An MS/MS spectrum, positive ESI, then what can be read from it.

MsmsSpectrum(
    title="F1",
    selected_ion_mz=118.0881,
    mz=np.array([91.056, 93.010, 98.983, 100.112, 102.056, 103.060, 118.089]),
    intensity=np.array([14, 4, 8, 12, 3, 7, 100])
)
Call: Tentative composition C5H12NO2+. This scan alone may not settle the call. Retention 27 s.

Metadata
Sample origin: Mus musculus
Instrument: maXis
Preparation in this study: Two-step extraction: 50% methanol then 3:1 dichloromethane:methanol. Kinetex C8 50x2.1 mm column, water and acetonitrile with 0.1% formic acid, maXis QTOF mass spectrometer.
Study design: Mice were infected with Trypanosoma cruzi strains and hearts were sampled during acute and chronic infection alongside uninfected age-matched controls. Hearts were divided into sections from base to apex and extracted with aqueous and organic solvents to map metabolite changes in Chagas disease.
Material: heart tissue
Health: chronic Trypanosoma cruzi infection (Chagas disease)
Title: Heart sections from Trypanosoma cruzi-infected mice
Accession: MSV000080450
